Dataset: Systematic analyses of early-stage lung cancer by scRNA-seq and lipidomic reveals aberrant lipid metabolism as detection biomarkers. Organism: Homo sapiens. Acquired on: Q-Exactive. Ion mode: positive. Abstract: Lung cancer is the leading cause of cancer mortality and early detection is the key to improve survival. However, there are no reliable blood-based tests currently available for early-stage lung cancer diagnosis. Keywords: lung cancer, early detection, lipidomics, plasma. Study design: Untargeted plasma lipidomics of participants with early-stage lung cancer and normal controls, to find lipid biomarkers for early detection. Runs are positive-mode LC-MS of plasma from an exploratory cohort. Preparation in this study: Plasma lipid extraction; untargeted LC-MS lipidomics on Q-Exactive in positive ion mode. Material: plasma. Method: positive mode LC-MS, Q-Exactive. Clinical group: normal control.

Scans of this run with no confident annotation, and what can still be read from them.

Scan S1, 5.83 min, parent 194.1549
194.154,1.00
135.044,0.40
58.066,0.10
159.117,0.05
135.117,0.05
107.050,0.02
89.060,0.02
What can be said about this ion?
Likely formula C12H19NO ([M+H]+, ion C12H20NO+).

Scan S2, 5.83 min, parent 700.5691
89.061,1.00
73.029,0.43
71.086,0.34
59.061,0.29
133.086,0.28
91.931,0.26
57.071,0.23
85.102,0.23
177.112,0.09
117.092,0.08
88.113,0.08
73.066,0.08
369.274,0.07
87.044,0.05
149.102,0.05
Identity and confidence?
Low-mass fragments fit 89.061 C4H9O2+, 88.113 C5H14N+, 87.044 C4H7O2+, 85.102 C6H13+, 73.029 C3H5O2+, 71.086 C5H11+, 59.061 C2H7N2+, 57.071 C4H9+. Often a marker: 89.061 (polyethylene glycol unit); isomers are possible.

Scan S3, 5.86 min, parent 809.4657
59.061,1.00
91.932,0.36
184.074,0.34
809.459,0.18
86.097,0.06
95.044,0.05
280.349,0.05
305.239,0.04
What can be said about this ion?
Low-mass fragments fit 86.097 C5H12N+, 59.061 C2H7N2+.
